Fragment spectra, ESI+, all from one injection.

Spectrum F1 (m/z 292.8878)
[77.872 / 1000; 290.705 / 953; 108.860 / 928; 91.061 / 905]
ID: Likely inorganic or metal-containing ion. Estimated probability 0.65. RT 786 s. Energy setting: 35.

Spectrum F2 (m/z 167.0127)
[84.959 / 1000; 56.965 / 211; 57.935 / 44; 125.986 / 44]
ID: Probably not a sample metabolite as such: calcium adduct ion, CaC5H7N2O2+. Estimated probability 0.76. RT 788 s. Energy setting: 35.

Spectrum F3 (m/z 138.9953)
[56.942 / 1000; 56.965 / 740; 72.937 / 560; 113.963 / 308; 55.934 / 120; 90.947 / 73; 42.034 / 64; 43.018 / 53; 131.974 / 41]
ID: Likely inorganic or metal-containing ion. Estimated probability 0.80. The spectrum may be mixed. RT 814 s. Energy setting: 35.

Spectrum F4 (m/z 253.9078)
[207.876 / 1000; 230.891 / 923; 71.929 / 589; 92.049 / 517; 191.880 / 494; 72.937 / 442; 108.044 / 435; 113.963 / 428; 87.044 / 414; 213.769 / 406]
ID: Likely inorganic or metal-containing ion. Estimated probability 0.65. RT 831 s. Energy setting: 35.

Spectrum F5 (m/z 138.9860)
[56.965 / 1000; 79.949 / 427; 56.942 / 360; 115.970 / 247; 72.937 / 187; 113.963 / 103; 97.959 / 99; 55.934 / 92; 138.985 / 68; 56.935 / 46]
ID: Likely inorganic or metal-containing ion. Estimated probability 0.80. RT 849 s. Energy setting: 35.

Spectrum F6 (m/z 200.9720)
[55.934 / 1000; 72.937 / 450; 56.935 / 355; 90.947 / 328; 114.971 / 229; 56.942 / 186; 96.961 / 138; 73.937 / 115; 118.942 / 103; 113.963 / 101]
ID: Likely inorganic or metal-containing ion. Estimated probability 0.80. RT 868 s. Energy setting: 35.

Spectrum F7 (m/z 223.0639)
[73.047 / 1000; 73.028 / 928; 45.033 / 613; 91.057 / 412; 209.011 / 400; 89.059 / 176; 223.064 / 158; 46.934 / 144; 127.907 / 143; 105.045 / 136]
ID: Likely metal adduct ion. This scan alone may not settle the call. Estimated probability 0.90. RT 900 s. Energy setting: 35.

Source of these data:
Species: Homo sapiens
Instrument: Thermo Orbitrap Fusion Lumos Tribrid
Treatment: CD19 CAR T cell therapy
Clinical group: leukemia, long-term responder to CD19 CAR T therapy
Time: day 28 after CAR T infusion
Method: reversed-phase positive
Material: bone marrow serum
This injection: outcome: Long-term responders
Study: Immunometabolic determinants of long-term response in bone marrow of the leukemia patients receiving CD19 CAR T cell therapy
